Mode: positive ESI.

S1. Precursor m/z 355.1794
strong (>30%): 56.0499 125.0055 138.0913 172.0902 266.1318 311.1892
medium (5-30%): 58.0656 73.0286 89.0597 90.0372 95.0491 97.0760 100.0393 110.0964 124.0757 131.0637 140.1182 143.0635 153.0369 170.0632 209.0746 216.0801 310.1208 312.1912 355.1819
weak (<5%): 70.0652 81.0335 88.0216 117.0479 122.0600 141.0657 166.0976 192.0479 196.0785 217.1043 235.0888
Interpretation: Ion C16H27N4O3S+, likely [M+H]+ of C16H26N4O3S; structure open. Estimated probability 0.82. Observed at 28 s.
Peak formulas, by exact mass: m/z 355.1819 precursor | m/z 311.1892 C15H27N4OS+ (loss of CO2) | m/z 310.1208 C14H20N3O3S+ (loss of C2H7N) | m/z 266.1318 C13H20N3OS+ (loss of C3H7NO2) | m/z 235.0888 C12H15N2OS+ | m/z 216.0801 C8H14N3O2S+ | m/z 209.0746 C10H13N2OS+ | m/z 192.0479 C10H10NOS+ | m/z 172.0902 C7H14N3S+ | m/z 170.0632 C8H12NOS+ | m/z 153.0369 C8H9OS+ | m/z 143.0635 C6H11N2S+ | m/z 141.0657 C6H9N2O2+ | m/z 140.1182 C7H14N3+ | m/z 138.0913 C8H12NO+ | m/z 131.0637 C5H11N2S+ | m/z 125.0055 C6H5OS+ | m/z 124.0757 C7H10NO+ | m/z 117.0479 C4H9N2S+ | m/z 110.0964 C7H12N+ | m/z 100.0393 C4H6NO2+ | m/z 97.0760 C5H9N2+ | m/z 95.0491 C6H7O+ | m/z 90.0372 C3H8NS+ | m/z 88.0216 C3H6NS+ | m/z 73.0286 C3H5O2+ | m/z 58.0656 C3H8N+ | m/z 56.0499 C3H6N+
Possible structures for C16H26N4O3S [M+H]+ (probability): CN(C)Cc1ccc(CSCCNC(=C[N+](=O)[O-])NCC2CC2)o1 (0.30) | something else (0.70)

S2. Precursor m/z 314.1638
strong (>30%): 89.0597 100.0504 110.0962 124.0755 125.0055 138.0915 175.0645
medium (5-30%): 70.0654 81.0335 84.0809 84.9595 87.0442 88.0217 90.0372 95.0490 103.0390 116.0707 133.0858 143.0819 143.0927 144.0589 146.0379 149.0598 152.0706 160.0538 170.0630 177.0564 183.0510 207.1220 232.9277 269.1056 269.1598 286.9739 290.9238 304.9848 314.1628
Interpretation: Neutral losses: C2H7N to 269.1056. Fragments with one fitting formula: 152.0706 C8H10NO2+, 138.0915 C8H12NO+, 116.0707 C5H10NO2+, 110.0962 C7H12N+, 103.0390 C4H7O3+, 100.0504 C3H6N3O+, 89.0597 C4H9O2+, 87.0442 C4H7O2+, 84.0809 C5H10N+, 81.0335 C5H5O+, 70.0654 C4H8N+. Often a marker: 89.0597 (polyethylene glycol unit), 84.0809 (lysine or pipecolate immonium), 70.0654 (proline immonium); isomers are possible. No formula scored well. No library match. Observed at 34 s.

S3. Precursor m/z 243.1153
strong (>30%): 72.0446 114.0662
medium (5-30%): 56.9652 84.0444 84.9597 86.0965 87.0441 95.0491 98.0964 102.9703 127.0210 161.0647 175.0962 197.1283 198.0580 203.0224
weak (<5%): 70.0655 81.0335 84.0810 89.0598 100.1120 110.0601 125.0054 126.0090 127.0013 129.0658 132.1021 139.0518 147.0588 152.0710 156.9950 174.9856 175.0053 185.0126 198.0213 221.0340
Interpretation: Tentative composition C11H19N2O2S+. Estimated probability 0.51. Observed at 37 s.
Peak formulas, by exact mass: m/z 198.0580 C9H12NO2S+ (loss of C2H7N) | m/z 197.1283 C10H17N2O2+ (loss of CH2S) | m/z 152.0710 C8H10NO2+ (loss of C3H9NS) | m/z 132.1021 C6H14NO2+ | m/z 127.0210 C6H7OS+ | m/z 100.1120 C6H14N+ | m/z 98.0964 C6H12N+ | m/z 95.0491 C6H7O+ | m/z 87.0441 C4H7O2+ | m/z 86.0965 C5H12N+ | m/z 84.0444 C4H6NO+ | m/z 72.0446 C3H6NO+

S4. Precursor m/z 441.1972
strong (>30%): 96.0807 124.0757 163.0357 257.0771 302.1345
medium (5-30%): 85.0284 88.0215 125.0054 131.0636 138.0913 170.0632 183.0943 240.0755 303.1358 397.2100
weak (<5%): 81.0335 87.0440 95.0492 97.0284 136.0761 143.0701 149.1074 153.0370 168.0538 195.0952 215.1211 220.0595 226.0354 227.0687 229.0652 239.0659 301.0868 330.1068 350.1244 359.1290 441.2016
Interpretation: Fragments with one fitting formula: 138.0913 C8H12NO+, 124.0757 C7H10NO+, 96.0807 C6H10N+, 85.0284 C4H5O2+. No formula scored well. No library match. Observed at 44 s.

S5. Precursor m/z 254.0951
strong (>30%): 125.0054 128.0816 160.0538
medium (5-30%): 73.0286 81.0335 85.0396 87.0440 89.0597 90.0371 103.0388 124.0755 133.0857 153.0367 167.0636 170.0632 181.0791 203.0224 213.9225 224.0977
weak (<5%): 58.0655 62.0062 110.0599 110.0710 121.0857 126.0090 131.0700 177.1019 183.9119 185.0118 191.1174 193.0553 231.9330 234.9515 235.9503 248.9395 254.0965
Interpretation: Tentative composition C11H16N3O2S+. Estimated probability 0.78. Observed at 53 s.
Peak formulas, by exact mass: m/z 254.0965 precursor | m/z 181.0791 C9H13N2S+ (loss of C2H3NO2) | m/z 170.0632 C8H12NOS+ (loss of C3H4N2O) | m/z 167.0636 C8H11N2S+ (loss of C3H5NO2) | m/z 160.0538 C5H10N3OS+ (loss of C6H6O) | m/z 153.0367 C8H9OS+ | m/z 128.0816 C5H10N3O+ | m/z 125.0054 C6H5OS+ | m/z 124.0755 C7H10NO+ | m/z 110.0710 C5H8N3+ | m/z 90.0371 C3H8NS+ | m/z 87.0440 C4H7O2+ | m/z 85.0396 C3H5N2O+ | m/z 81.0335 C5H5O+ | m/z 73.0286 C3H5O2+

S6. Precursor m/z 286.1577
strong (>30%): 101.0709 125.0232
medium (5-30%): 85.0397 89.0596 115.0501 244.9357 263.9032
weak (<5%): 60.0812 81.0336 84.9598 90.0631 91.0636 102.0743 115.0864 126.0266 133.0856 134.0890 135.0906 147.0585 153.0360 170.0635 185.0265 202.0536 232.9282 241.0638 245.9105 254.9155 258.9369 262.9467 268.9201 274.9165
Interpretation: Fragments with one fitting formula: 115.0501 C4H7N2O2+, 101.0709 C4H9N2O+, 89.0596 C4H9O2+, 85.0397 C3H5N2O+. No formula scored well. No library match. Observed at 70 s.

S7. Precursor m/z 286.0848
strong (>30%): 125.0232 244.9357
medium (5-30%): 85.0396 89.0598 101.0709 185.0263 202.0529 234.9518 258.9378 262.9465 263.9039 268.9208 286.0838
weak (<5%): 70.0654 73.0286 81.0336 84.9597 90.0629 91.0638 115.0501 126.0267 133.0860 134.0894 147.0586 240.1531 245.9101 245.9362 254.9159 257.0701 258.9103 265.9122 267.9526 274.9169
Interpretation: Fragments with one fitting formula: 101.0709 C4H9N2O+, 89.0598 C4H9O2+, 85.0396 C3H5N2O+. No formula scored well. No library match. Observed at 86 s.

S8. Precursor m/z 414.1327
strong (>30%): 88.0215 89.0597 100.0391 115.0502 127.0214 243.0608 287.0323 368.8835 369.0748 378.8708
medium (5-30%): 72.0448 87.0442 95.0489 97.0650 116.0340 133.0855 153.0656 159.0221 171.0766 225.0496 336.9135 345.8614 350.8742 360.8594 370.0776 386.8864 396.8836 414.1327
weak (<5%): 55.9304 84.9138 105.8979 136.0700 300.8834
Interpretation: Neutral losses: C2H7N to 369.0748. Fragments with one fitting formula: 116.0340 C4H6NO3+, 115.0502 C4H7N2O2+, 100.0391 C4H6NO2+, 97.0650 C6H9O+, 89.0597 C4H9O2+, 87.0442 C4H7O2+, 72.0448 C3H6NO+. Often a marker: 89.0597 (polyethylene glycol unit); isomers are possible. No formula scored well. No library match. Observed at 91 s.

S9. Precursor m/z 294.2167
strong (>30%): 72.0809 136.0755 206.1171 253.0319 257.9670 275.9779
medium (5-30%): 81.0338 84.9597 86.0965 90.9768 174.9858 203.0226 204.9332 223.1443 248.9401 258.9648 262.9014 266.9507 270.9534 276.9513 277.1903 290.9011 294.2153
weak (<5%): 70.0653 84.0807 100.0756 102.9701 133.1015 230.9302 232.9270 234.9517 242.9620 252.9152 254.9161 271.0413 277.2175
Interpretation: Tentative composition C16H28N3O2+. Much of the strong signal is not assigned to this ion. Observed at 100 s.

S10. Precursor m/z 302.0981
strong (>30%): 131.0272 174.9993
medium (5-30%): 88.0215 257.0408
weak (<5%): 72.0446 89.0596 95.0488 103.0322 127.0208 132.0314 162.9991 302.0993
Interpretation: Ion C12H20N3O2S2+, likely [M+H]+ of C12H19N3O2S2; structure open. Estimated probability 0.73. Observed at 145 s.
Peak formulas, by exact mass: m/z 302.0993 precursor | m/z 257.0408 C10H13N2O2S2+ (loss of C2H7N) | m/z 174.9993 C5H7N2OS2+ | m/z 162.9991 C4H7N2OS2+ | m/z 131.0272 C4H7N2OS+ | m/z 88.0215 C3H6NS+

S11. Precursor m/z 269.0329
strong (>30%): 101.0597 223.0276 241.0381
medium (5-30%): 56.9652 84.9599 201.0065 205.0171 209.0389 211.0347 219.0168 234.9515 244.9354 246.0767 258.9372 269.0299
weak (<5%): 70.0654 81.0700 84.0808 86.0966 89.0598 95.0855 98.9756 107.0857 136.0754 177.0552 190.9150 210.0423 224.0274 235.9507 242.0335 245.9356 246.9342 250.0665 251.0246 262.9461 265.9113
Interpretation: Neutral losses: CO to 241.0381, CH2O2 to 223.0276, CH2O2 + H2O to 205.0171. Fragments with one fitting formula: 101.0597 C5H9O2+. Ranked ion formulas (unconfirmed): C8H13O8S+, score 0.18; C9H9N4O4S+, score 0.09. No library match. Observed at 152 s.

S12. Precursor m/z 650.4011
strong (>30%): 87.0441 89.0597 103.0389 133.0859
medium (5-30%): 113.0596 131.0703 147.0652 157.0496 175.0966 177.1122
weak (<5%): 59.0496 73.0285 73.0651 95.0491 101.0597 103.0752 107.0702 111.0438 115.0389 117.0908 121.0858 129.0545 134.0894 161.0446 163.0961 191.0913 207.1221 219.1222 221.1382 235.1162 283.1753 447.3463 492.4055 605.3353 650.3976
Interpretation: Fragments with one fitting formula: 131.0703 C6H11O3+, 103.0389 C4H7O3+, 89.0597 C4H9O2+, 87.0441 C4H7O2+. Often a marker: 89.0597 (polyethylene glycol unit); isomers are possible. Ranked ion formulas (unconfirmed): C32H61NO10P+, score 0.29. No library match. Observed at 183 s.

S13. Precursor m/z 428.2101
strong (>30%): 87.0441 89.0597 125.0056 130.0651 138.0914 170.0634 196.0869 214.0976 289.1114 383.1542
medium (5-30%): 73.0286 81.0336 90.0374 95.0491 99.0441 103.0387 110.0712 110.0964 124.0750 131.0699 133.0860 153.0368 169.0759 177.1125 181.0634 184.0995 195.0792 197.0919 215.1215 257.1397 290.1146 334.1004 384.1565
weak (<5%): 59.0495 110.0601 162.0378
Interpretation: Neutral losses: C2H7N to 383.1542. Fragments with one fitting formula: 138.0914 C8H12NO+, 130.0651 C9H8N+, 110.0964 C7H12N+, 103.0387 C4H7O3+, 99.0441 C5H7O2+, 95.0491 C6H7O+, 89.0597 C4H9O2+, 87.0441 C4H7O2+, 81.0336 C5H5O+, 73.0286 C3H5O2+. Often a marker: 130.0651 (indole methylene), 89.0597 (polyethylene glycol unit); isomers are possible. No formula scored well. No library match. Observed at 208 s.

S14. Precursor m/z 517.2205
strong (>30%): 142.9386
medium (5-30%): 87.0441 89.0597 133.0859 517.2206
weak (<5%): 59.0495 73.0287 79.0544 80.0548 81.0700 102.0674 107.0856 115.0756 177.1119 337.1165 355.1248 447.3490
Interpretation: Tentative composition C26H38NaO7S+. This ion alone may not settle the call. Much of the strong signal is not assigned to this ion. Observed at 269 s.

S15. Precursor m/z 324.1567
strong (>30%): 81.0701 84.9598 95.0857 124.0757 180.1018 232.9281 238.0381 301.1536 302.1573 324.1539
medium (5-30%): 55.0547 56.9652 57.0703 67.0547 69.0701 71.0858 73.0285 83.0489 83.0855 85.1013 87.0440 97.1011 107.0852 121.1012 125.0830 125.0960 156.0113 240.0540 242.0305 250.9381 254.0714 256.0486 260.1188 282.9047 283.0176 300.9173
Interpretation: Fragments with one fitting formula: 124.0757 C7H10NO+, 121.1012 C9H13+, 107.0852 C8H11+, 97.1011 C7H13+, 95.0857 C7H11+, 87.0440 C4H7O2+, 85.1013 C6H13+, 83.0855 C6H11+, 81.0701 C6H9+, 73.0285 C3H5O2+, 71.0858 C5H11+, 69.0701 C5H9+, 67.0547 C5H7+, 57.0703 C4H9+, 55.0547 C4H7+. No formula scored well. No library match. Observed at 272 s.

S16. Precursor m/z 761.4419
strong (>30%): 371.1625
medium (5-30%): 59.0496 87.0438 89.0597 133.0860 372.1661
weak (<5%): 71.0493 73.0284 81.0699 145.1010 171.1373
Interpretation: Fragments with one fitting formula: 89.0597 C4H9O2+, 87.0438 C4H7O2+, 59.0496 C3H7O+. No formula scored well. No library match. Observed at 343 s.

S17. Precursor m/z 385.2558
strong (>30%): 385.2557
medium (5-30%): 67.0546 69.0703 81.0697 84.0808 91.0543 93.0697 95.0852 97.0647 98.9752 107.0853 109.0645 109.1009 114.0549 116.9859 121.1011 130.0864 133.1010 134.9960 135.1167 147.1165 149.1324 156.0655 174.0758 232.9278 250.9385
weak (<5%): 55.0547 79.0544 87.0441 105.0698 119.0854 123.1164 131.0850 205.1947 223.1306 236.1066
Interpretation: Fragments with one fitting formula: 156.0655 C7H10NO3+, 149.1324 C11H17+, 147.1165 C11H15+, 135.1167 C10H15+, 131.0850 C10H11+, 130.0864 C6H12NO2+, 123.1164 C9H15+, 121.1011 C9H13+, 119.0854 C9H11+, 114.0549 C5H8NO2+, 109.1009 C8H13+, 107.0853 C8H11+, 105.0698 C8H9+, 95.0852 C7H11+, 93.0697 C7H9+, 91.0543 C7H7+, 87.0441 C4H7O2+, 84.0808 C5H10N+, 81.0697 C6H9+, 79.0544 C6H7+, 69.0703 C5H9+, 67.0546 C5H7+, 55.0547 C4H7+. Often a marker: 91.0543 (benzyl or tropylium), 84.0808 (lysine or pipecolate immonium); isomers are possible. No formula scored well. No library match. Observed at 375 s.

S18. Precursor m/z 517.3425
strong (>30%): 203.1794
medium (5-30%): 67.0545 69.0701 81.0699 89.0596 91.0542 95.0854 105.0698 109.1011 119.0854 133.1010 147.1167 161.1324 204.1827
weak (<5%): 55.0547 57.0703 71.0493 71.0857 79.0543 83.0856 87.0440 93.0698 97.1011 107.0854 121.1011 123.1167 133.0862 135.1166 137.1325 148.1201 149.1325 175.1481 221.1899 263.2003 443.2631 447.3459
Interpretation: Fragments with one fitting formula: 161.1324 C12H17+, 147.1167 C11H15+, 119.0854 C9H11+, 109.1011 C8H13+, 105.0698 C8H9+, 95.0854 C7H11+, 91.0542 C7H7+, 89.0596 C4H9O2+, 81.0699 C6H9+, 69.0701 C5H9+, 67.0545 C5H7+. Ranked ion formulas (unconfirmed): C33H45N2O3+, score 0.22. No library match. Observed at 379 s.

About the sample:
Organism: Homo sapiens
Instrument: Q Exactive
Study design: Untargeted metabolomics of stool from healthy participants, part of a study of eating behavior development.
Method: C18 RP-UHPLC, Q Exactive, positive mode
Extract: ethanol-water (9:1)
Material: stool
Clinical group: healthy
Dataset: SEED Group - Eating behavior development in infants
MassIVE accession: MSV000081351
